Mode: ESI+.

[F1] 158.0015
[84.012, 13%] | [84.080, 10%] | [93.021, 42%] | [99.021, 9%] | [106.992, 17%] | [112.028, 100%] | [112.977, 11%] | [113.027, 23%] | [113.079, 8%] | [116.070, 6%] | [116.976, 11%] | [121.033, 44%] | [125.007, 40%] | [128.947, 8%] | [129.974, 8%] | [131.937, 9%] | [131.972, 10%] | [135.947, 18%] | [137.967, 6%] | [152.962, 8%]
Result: Reads as inorganic or metal-containing ion. A better scan would help confirm this. (p = 0.51). Retention 0.7 min.

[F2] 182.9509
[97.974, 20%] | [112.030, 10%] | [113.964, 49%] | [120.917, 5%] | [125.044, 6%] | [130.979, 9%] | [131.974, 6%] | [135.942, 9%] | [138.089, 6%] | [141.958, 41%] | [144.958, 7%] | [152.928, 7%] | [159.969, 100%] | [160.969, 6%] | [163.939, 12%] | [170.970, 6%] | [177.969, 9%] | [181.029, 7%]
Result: Reads as inorganic or metal-containing ion. (p = 0.80). Retention 0.8 min.

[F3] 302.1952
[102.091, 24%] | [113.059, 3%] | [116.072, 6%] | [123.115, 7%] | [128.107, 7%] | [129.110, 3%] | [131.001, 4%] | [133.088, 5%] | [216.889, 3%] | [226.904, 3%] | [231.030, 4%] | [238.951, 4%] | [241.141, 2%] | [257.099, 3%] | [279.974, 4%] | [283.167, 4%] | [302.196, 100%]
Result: Best ion formula, uncertain: C15H28NO5+. A better scan would help confirm this. Retention 1.8 min.

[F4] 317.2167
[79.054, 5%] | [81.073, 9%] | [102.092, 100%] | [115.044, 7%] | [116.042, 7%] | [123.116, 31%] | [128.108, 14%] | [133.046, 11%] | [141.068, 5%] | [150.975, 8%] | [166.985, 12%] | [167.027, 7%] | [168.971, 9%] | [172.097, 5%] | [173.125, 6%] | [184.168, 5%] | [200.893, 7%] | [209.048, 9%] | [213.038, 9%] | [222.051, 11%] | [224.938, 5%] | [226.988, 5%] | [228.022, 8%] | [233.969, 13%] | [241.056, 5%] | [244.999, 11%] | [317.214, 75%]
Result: Low-mass fragments fit 102.092 C5H12NO+, 79.054 C6H7+. Retention 2.4 min.

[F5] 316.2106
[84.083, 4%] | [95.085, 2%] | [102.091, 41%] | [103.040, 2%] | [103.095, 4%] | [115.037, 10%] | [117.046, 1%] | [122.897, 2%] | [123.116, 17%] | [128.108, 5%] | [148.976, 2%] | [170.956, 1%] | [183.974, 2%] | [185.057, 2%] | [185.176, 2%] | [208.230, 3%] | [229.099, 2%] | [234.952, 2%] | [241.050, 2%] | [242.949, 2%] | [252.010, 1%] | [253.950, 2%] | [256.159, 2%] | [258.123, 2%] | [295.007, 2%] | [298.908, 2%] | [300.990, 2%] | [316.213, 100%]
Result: Best ion formula, uncertain: C16H30NO5+. (p = 0.58). Retention 2.4 min.
Annotated peaks: m/z 316.213 C16H30NO5+ precursor | m/z 123.116 C9H15+ | m/z 102.091 C5H12NO+ | m/z 95.085 C7H11+
Possible structures for C16H29NO5 [M+H]+ (probability): COC(=O)CCC(=O)OCCN1C(C)(C)CC(O)CC1(C)C (0.38) | other (0.62)

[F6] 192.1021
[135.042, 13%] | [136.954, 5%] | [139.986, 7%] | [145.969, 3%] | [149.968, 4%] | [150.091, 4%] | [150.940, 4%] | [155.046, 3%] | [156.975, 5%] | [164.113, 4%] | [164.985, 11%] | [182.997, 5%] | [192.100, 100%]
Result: Best ion formula, uncertain: C11H14NO2+. Retention 2.4 min.

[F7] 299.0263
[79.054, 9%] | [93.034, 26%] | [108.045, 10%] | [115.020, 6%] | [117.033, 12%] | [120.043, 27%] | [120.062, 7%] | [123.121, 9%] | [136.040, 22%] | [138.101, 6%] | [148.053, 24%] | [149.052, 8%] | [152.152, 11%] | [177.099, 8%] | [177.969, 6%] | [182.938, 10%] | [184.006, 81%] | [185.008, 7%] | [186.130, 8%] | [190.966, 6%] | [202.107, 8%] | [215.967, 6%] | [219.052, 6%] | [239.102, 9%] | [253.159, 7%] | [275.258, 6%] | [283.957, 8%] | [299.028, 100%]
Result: Likely formula C10H10N4O3S2 ([M+H]+, ion C10H11N4O3S2+). Class: Benzene and substituted derivatives. (p = 0.84). Retention 2.7 min.
Annotated peaks: m/z 299.028 C10H11N4O3S2+ precursor | m/z 219.052 C9H7N4O3+ loss of CH4S2 | m/z 184.006 C7H6NO3S+ | m/z 120.043 C5H4N4+• | m/z 117.033 C8H5O+ | m/z 115.020 C5H7OS+ | m/z 93.034 C6H5O+ | m/z 79.054 C6H7+
Possible structures for C10H10N4O3S2 [M+H]+ (probability): Cc1nnc(NS(=O)(=O)c2ccc(NC=O)cc2)s1 (in silico) (0.11) | 4-[(5-methyl-1,3,4-thiadiazol-2-yl)sulfamoyl]benzamide, Cc1nnc(NS(=O)(=O)c2ccc(C(N)=O)cc2)s1 (0.10) | other (0.79)

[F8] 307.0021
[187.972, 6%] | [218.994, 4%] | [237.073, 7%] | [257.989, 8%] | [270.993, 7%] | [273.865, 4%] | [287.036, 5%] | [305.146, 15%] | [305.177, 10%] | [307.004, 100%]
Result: Ion formula C10H9ClN4NaO2S+; adduct and structure open. Another ion of the same compound would help confirm this. Retention 2.8 min.

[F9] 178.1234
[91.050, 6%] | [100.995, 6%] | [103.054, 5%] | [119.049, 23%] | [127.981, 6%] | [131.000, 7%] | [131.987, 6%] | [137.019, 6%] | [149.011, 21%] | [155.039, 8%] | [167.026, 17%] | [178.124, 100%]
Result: Losses from the precursor: C3H9N to 119.049. Low-mass fragments fit 103.054 C8H7+. Retention 2.9 min.

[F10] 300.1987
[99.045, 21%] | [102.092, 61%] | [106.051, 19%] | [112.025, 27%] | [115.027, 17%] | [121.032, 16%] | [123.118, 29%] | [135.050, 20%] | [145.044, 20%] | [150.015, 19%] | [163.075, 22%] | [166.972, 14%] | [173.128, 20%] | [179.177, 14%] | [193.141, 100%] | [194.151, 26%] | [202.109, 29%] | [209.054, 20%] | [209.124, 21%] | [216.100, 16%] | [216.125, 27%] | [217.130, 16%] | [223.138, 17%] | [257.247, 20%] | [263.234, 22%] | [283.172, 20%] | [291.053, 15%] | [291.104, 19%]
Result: Losses from the precursor: NH3 to 283.172. Low-mass fragments fit 123.118 C9H15+, 102.092 C5H12NO+, 99.045 C5H7O2+. Retention 3.0 min.

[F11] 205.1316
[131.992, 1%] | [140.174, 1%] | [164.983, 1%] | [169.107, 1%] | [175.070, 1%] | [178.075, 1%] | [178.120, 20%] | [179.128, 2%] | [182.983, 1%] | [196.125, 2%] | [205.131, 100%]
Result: Best ion formula, uncertain: C10H18N2NaO+. (p = 0.84). Retention 3.3 min.
Annotated peaks: m/z 205.131 C10H18N2NaO+ precursor | m/z 178.120 C9H17NNaO+ loss of HCN

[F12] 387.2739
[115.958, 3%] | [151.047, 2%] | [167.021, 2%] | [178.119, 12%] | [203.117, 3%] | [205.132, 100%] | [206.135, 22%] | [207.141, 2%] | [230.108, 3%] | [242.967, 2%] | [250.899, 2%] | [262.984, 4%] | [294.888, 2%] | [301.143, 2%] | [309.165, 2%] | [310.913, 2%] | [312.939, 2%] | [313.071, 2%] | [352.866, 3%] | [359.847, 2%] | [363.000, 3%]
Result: Ion formula C20H36N4NaO2+; adduct and structure open. A better scan would help confirm this. (p = 0.91). Retention 3.3 min.
Annotated peaks: m/z 205.132 C12H17N2O+ | m/z 178.119 C9H17NNaO+

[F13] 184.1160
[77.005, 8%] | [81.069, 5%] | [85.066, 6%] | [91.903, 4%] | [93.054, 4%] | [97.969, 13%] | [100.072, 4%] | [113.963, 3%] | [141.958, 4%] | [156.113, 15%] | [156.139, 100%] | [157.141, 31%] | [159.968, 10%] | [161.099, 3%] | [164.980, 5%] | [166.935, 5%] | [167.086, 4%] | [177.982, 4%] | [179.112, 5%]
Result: Reads as inorganic or metal-containing ion. A better scan would help confirm this. (p = 0.63). Retention 3.3 min.

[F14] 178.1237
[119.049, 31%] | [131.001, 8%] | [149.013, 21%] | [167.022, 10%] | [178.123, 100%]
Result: Best ion formula, uncertain: C11H16NO+. A better scan would help confirm this. Retention 3.9 min.

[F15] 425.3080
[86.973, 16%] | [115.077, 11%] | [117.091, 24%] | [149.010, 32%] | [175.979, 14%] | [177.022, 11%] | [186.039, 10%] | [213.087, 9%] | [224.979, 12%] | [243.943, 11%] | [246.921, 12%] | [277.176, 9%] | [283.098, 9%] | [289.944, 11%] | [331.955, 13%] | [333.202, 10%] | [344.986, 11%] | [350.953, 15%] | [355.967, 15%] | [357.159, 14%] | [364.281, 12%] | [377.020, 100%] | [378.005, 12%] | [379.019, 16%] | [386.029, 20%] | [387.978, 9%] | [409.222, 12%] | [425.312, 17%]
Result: Best ion formula, uncertain: C21H45O8+. A better scan would help confirm this. Some main peaks are unassigned, so the spectrum may be mixed. Retention 4.0 min.

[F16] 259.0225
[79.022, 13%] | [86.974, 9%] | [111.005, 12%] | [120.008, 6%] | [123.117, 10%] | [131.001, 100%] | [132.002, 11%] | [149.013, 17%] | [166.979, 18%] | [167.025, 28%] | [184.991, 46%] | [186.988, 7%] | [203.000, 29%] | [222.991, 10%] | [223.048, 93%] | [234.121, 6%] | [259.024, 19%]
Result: Reads as metal adduct ion. (p = 0.63). Retention 4.2 min.

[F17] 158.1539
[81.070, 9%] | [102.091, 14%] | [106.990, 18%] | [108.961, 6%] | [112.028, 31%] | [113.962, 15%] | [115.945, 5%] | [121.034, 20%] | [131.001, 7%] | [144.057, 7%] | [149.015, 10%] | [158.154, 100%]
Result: Best ion formula, uncertain: C9H20NO+. Retention 4.3 min.

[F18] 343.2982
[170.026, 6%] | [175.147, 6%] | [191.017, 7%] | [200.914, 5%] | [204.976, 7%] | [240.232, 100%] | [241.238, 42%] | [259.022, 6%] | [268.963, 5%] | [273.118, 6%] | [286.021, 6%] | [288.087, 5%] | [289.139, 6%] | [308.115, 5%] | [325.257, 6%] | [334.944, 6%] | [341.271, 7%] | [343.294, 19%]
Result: Best ion formula, uncertain: C22H40NaO+. Another ion of the same compound would help confirm this. Some main peaks are unassigned, so the spectrum may be mixed. Retention 4.7 min.

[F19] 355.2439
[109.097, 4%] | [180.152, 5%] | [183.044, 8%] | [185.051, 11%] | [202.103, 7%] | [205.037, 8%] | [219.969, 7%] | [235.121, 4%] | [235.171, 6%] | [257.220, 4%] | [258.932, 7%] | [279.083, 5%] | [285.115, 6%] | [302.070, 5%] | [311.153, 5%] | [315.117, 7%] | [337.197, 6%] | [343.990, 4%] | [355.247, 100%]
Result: Best ion formula, uncertain: C18H36NaO5+. Another ion of the same compound would help confirm this. Retention 4.8 min.

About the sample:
Source: Homo sapiens
MS platform: maXis
Preparation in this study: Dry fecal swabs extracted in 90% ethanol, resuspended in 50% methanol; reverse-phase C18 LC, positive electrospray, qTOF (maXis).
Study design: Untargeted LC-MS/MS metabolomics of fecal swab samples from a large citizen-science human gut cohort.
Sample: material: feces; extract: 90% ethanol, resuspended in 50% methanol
Project: AmericanGut3K dataset
MassIVE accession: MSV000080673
